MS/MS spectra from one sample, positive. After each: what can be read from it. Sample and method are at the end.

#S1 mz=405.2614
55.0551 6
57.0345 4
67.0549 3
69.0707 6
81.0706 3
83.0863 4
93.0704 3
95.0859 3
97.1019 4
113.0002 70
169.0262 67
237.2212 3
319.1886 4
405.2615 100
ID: Tentative formulas, best first: C22H38NaO5+, score 0.11. Collision energy 27.5.

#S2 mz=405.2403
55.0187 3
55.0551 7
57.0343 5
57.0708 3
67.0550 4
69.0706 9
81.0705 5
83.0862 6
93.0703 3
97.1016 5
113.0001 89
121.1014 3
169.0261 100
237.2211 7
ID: Tentative formulas, best first: C20H38O6P+, score 0.46. Collision energy 27.5.

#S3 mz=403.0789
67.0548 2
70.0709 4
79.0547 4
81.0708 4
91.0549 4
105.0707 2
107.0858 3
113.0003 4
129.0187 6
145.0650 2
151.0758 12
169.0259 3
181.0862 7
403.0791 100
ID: Best ion formula, uncertain: C21H16NaO7+. Collision energy 27.5.
Peak assignments: 67.0548 C5H7+ | 79.0547 C6H7+ | 81.0708 C6H9+ | 91.0549 C7H7+ | 105.0707 C8H9+ | 129.0187 C5H5O4+ | 145.0650 C10H9O+ | 151.0758 C9H11O2+ | 169.0259 C9H6NaO2+ | 403.0791 precursor

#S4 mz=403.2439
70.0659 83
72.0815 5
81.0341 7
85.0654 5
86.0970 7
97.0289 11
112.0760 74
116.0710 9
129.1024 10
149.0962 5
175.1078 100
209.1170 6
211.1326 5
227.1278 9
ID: By mass alone: 129.1024 C6H13N2O+, 116.0710 C5H10NO2+, 112.0760 C6H10NO+, 97.0289 C5H5O2+, 86.0970 C5H12N+. Collision energy 27.5.

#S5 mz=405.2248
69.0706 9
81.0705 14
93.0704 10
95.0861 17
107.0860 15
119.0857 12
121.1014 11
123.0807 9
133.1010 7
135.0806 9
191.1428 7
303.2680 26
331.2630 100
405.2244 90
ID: By mass alone: 135.0806 C9H11O+, 133.1010 C10H13+, 123.0807 C8H11O+, 121.1014 C9H13+, 119.0857 C9H11+, 107.0860 C8H11+, 95.0861 C7H11+, 93.0704 C7H9+. Collision energy 27.5.

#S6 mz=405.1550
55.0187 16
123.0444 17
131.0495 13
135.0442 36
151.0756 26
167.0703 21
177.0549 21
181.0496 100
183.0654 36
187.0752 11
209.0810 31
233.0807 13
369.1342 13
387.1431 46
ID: Likely formula C21H24O8 ([M+H]+, ion C21H25O8+). Collision energy 27.5.
Peak assignments: 55.0187 C3H3O+ | 123.0444 C7H7O2+ | 131.0495 C9H7O+ | 135.0442 C8H7O2+ | 151.0756 C9H11O2+ | 167.0703 C9H11O3+ | 177.0549 C10H9O3+ | 181.0496 C9H9O4+ | 183.0654 C9H11O4+ | 187.0752 C12H11O2+ | 209.0810 C11H13O4+ loss of C10H12O4 | 233.0807 C13H13O4+ loss of C8H12O4 | 369.1342 C21H21O6+ loss of 2 H2O | 387.1431 C21H23O7+ loss of H2O

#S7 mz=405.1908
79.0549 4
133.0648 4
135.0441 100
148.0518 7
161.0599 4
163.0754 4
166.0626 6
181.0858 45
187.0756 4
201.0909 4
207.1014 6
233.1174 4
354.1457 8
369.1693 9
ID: Tentatively dihydroclusin, COc1cc(CC(CO)C(CO)Cc2ccc3c(c2)OCO3)cc(OC)c1OC (C22H28O7, [M+H]+). Collision energy 27.5.
Peak assignments: 79.0549 C6H7+ | 133.0648 C9H9O+ | 135.0441 C8H7O2+ | 161.0599 C10H9O2+ | 181.0858 C10H13O3+ | 201.0909 C13H13O2+ | 207.1014 C12H15O3+ loss of C10H14O4 | 369.1693 C22H25O5+ loss of 2 H2O
Chance of each structure for C22H28O7 [M+H]+: dihydroclusin, COc1cc(CC(CO)C(CO)Cc2ccc3c(c2)OCO3)cc(OC)c1OC (0.68) | not listed (0.32)

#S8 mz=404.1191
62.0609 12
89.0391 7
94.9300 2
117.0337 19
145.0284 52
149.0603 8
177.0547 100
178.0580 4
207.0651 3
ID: [M+NH4]+ of C16H18O11, probably O-Feruloylgalactaric acid, COc1cc(C=CC(=O)OC(C(=O)O)C(O)C(O)C(O)C(=O)O)ccc1O. Likely class: Organooxygen compounds. Collision energy 27.5.
Peak assignments: 89.0391 C7H5+ | 117.0337 C8H5O+ | 145.0284 C9H5O2+ | 149.0603 C9H9O2+ (piece *C=Cc1ccc(O)c(OC)c1) | 177.0547 C10H9O3+ feruloyl acylium
Chance of each structure for C16H18O11 [M+NH4]+: O-Feruloylgalactaric acid, COc1cc(C=CC(=O)OC(C(=O)O)C(O)C(O)C(O)C(=O)O)ccc1O (0.80) | not listed (0.20)

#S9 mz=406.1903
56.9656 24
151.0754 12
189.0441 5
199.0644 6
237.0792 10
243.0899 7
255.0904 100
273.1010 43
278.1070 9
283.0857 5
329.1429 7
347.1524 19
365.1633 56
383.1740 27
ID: Likely metal adduct ion. Collision energy 27.5.

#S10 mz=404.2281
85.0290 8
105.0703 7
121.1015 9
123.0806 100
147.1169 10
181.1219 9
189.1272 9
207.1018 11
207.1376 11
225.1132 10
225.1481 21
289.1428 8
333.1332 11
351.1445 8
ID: Likely formula C19H30O8 ([M+NH4]+, ion C19H34NO8+). Collision energy 27.5.
Peak assignments: 85.0290 C4H5O2+ | 105.0703 C8H9+ | 121.1015 C9H13+ | 123.0806 C8H11O+ | 147.1169 C11H15+ | 181.1219 C11H17O2+ | 189.1272 C13H17O+ | 207.1018 C12H15O3+ loss of C7H19NO5 | 207.1376 C13H19O2+ loss of C6H15NO6 | 225.1132 C12H17O4+ loss of C7H17NO4 | 225.1481 C13H21O3+ loss of C6H13NO5 | 289.1428 C17H21O4+ loss of C2H13NO4
Chance of each structure for C19H30O8 [M+NH4]+: CC(=O)C=CC12OC1(C)CC(OC1OC(CO)C(O)C(O)C1O)CC2(C)C (0.14) | Citroside A, CC(=O)C=C=C1C(C)(C)CC(O)CC1(C)OC1OC(CO)C(O)C(O)C1O (0.10) | CC1=CC(=O)CC(C)(C)C1C=CC(CO)OC1OC(CO)C(O)C(O)C1O (0.07) | CC(=O)C=CC1=C(C)C(OC2OC(CO)C(O)C(O)C2O)C(O)CC1(C)C (0.04) | not listed (0.65)

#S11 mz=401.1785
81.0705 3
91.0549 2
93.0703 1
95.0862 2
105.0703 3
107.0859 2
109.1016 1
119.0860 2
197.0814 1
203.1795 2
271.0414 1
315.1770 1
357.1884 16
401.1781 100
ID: Tentative formulas, best first: C17H30NaO9+, score 0.27; C23H29O4S+, score 0.11. Neutral losses: CO2 to 357.1884. By mass alone: 119.0860 C9H11+, 109.1016 C8H13+, 107.0859 C8H11+, 105.0703 C8H9+, 93.0703 C7H9+, 81.0705 C6H9+. Collision energy 27.5.

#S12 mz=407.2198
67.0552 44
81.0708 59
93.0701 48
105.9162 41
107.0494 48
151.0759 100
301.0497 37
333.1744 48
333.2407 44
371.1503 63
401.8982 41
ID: Best ion formula, uncertain: C24H32NaO4+. Collision energy 27.5.
Peak assignments: 67.0552 C5H7+ | 81.0708 C6H9+ | 93.0701 C7H9+ | 107.0494 C7H7O+ | 151.0759 C9H11O2+

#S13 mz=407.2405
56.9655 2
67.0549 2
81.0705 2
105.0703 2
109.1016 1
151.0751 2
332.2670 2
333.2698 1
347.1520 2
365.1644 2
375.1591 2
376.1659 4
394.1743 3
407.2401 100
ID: By mass alone: 109.1016 C8H13+, 105.0703 C8H9+. Collision energy 27.5.

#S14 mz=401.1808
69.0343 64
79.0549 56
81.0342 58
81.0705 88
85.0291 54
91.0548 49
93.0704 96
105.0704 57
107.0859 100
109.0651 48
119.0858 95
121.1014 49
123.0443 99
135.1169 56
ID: By mass alone: 135.1169 C10H15+, 123.0443 C7H7O2+, 121.1014 C9H13+, 119.0858 C9H11+, 109.0651 C7H9O+, 107.0859 C8H11+, 105.0704 C8H9+, 93.0704 C7H9+, 91.0548 C7H7+. Commonly read as 91.0548 (benzyl or tropylium), though other structures fit. Collision energy 27.5.

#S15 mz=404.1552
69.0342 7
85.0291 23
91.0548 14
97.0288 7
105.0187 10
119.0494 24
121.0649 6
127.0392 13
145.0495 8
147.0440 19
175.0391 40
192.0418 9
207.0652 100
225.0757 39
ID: [M+NH4]+ of C17H22O10; a weak lead is Sinapic acid O-glucoside, COc1cc(C=CC(=O)O)cc(OC)c1OC1OC(CO)C(O)C(O)C1O or something close to it. Likely class: Organooxygen compounds. Collision energy 27.5.
Peak assignments: 69.0342 C4H5O+ | 85.0291 C4H5O2+ | 91.0548 C7H7+ | 97.0288 C5H5O2+ | 105.0187 C3H5O4+ | 119.0494 C8H7O+ | 121.0649 C8H9O+ | 127.0392 C6H7O3+ | 145.0495 C6H9O4+ | 147.0440 C9H7O2+ | 175.0391 C10H7O3+ | 207.0652 C11H11O4+ loss of C6H15NO6 | 225.0757 C11H13O5+ loss of C6H13NO5
Chance of each structure for C17H22O10 [M+NH4]+: Sinapic acid O-glucoside, COc1cc(C=CC(=O)O)cc(OC)c1OC1OC(CO)C(O)C(O)C1O (0.44) | Sinapoylhexoside, COc1cc(C=CC(=O)OC2OC(CO)C(O)C(O)C2O)cc(OC)c1O (0.40) | not listed (0.16)

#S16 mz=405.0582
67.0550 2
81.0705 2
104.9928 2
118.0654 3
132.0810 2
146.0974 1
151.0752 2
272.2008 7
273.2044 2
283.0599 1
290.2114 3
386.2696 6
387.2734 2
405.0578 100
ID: By mass alone: 132.0810 C9H10N+, 118.0654 C8H8N+, 81.0705 C6H9+. Collision energy 27.5.

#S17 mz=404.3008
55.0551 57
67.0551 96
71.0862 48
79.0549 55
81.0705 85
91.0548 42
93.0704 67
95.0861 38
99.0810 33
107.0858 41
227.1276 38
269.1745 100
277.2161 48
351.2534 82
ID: The ion is C21H42NO6+. Collision energy 27.5.
Peak assignments: 55.0551 C4H7+ | 67.0551 C5H7+ | 71.0862 C5H11+ | 79.0549 C6H7+ | 81.0705 C6H9+ | 91.0548 C7H7+ | 93.0704 C7H9+ | 95.0861 C7H11+ | 99.0810 C6H11O+ | 107.0858 C8H11+ | 277.2161 C18H29O2+ loss of C3H13NO4 | 351.2534 C21H35O4+ loss of 2 H2O + NH3

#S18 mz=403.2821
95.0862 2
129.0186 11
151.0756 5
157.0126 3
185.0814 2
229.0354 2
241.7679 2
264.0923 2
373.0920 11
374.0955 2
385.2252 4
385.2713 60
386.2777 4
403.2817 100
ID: Tentative formulas, best first: C23H40NaO4+, score 0.08. Neutral losses: H2O to 385.2713. By mass alone: 151.0756 C9H11O2+, 129.0186 C5H5O4+. Collision energy 27.5.

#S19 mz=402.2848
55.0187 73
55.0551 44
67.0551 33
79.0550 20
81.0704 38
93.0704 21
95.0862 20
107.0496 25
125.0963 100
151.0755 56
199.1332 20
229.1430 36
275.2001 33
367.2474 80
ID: Neutral losses: H2O + NH3 to 367.2474. By mass alone: 151.0755 C9H11O2+, 125.0963 C8H13O+, 107.0496 C7H7O+, 93.0704 C7H9+, 81.0704 C6H9+. Collision energy 27.5.

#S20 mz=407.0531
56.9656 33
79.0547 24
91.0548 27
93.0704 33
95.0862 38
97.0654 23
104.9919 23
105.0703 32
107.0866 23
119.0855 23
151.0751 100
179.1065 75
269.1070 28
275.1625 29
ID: Best ion formula, uncertain: C20H16KO7+. Collision energy 27.5.

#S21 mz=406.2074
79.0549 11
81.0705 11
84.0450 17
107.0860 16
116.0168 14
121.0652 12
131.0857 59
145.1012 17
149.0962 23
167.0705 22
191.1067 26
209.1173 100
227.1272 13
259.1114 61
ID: By mass alone: 167.0705 C9H11O3+, 149.0962 C10H13O+, 145.1012 C11H13+, 131.0857 C10H11+, 121.0652 C8H9O+, 107.0860 C8H11+. Collision energy 27.5.

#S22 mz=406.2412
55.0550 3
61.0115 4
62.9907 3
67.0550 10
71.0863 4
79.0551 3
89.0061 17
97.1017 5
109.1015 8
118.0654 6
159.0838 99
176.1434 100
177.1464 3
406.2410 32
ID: Tentative formulas, best first: C23H36NO3S+, score 0.87. The first would be C23H35NO3S as [M+H]+. If C23H36NO3S+: fragments: 176.1434 C12H18N+, 159.0838 C8H15OS+, 118.0654 C8H8N+, 109.1015 C8H13+, 97.1017 C7H13+, 89.0061 C3H5OS+, 71.0863 C5H11+, 67.0550 C5H7+, 61.0115 C2H5S+. Collision energy 27.5.

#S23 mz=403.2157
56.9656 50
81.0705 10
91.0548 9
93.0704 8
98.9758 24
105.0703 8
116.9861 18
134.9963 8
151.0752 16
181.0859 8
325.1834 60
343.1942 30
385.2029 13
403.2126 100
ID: Neutral losses: C2H4O2 to 343.1942. By mass alone: 105.0703 C8H9+, 93.0704 C7H9+, 91.0548 C7H7+. Collision energy 27.5.

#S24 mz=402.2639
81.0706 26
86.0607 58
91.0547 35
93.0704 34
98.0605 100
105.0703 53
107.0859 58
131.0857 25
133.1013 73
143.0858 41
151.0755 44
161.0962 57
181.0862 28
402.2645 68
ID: Likely formula C24H35NO4 ([M+H]+, ion C24H36NO4+). Collision energy 27.5.
Peak assignments: 81.0706 C6H9+ | 86.0607 C4H8NO+ | 91.0547 C7H7+ | 93.0704 C7H9+ | 98.0605 C5H8NO+ | 105.0703 C8H9+ | 107.0859 C8H11+ | 131.0857 C10H11+ | 133.1013 C10H13+ | 143.0858 C11H11+ | 151.0755 C9H11O2+ | 161.0962 C11H13O+ | 181.0862 C10H13O3+ | 402.2645 precursor

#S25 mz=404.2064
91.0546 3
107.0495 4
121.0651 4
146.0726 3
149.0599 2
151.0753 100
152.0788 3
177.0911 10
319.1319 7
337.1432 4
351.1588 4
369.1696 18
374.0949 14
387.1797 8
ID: Tentatively Arctigenin methyl ether, COc1ccc(CC2COC(=O)C2Cc2ccc(OC)c(OC)c2)cc1OC (C22H26O6, [M+NH4]+). Collision energy 27.5.
Peak assignments: 107.0495 C7H7O+ | 151.0753 C9H11O2+ | 177.0911 C11H13O2+ | 351.1588 C22H23O4+ loss of 2 H2O + NH3 | 369.1696 C22H25O5+ loss of H2O + NH3 | 387.1797 C22H27O6+ loss of NH3
Chance of each structure for C22H26O6 [M+NH4]+: Arctigenin methyl ether, COc1ccc(CC2COC(=O)C2Cc2ccc(OC)c(OC)c2)cc1OC (0.63) | CCOc1cc(CC2C(=O)OCC2Cc2ccc(OC)c(OC)c2)ccc1O (0.05) | not listed (0.32)

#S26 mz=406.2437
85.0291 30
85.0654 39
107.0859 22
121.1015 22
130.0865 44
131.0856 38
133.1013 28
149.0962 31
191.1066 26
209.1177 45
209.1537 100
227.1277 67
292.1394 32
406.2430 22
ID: Best ion formula, uncertain: C19H36NO8+. Collision energy 27.5.
Peak assignments: 85.0291 C4H5O2+ | 85.0654 C5H9O+ | 107.0859 C8H11+ | 121.1015 C9H13+ | 131.0856 C10H11+ | 133.1013 C10H13+ | 149.0962 C10H13O+ | 191.1066 C12H15O2+ | 209.1177 C12H17O3+ loss of C7H19NO5 | 209.1537 C13H21O2+ loss of C6H15NO6 | 227.1277 C12H19O4+ loss of C7H17NO4 | 292.1394 C12H22NO7+ loss of C7H14O | 406.2430 precursor

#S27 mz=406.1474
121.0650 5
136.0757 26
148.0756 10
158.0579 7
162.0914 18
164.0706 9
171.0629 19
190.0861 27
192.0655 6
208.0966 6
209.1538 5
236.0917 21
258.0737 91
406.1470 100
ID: Tentative formulas, best first: C18H25NNaO8+, score 0.32. By mass alone: 148.0756 C9H10NO+, 136.0757 C8H10NO+, 121.0650 C8H9O+. Commonly read as 136.0757 (tyrosine immonium), though other structures fit. Collision energy 27.5.

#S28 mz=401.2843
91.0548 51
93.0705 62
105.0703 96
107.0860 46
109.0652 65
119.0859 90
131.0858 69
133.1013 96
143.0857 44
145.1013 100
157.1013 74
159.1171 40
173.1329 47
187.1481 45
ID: By mass alone: 173.1329 C13H17+, 159.1171 C12H15+, 157.1013 C12H13+, 145.1013 C11H13+, 143.0857 C11H11+, 133.1013 C10H13+, 131.0858 C10H11+, 119.0859 C9H11+, 109.0652 C7H9O+, 107.0860 C8H11+, 105.0703 C8H9+, 91.0548 C7H7+. Commonly read as 91.0548 (benzyl or tropylium), though other structures fit. Collision energy 27.5.

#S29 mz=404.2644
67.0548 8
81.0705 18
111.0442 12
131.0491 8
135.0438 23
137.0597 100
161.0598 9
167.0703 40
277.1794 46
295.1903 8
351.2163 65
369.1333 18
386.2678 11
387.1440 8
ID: Tentative formulas, best first: C20H38NO7+, score 0.78. If C20H38NO7+: main product ions: 351.2163 C20H31O5+, 295.1903 C17H27O4+, 277.1794 C17H25O3+, 167.0703 C9H11O3+, 161.0598 C10H9O2+, 137.0597 C8H9O2+, 135.0438 C8H7O2+, 131.0491 C9H7O+, 111.0442 C6H7O2+, 81.0705 C6H9+, 67.0548 C5H7+. Collision energy 27.5.

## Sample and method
Organism listed for the study: Rostellularia procumbens
MS platform: Q Exactive
Dataset: Reference metabolome of Rostellularia procumbens, several tissues, redundant spectra removed
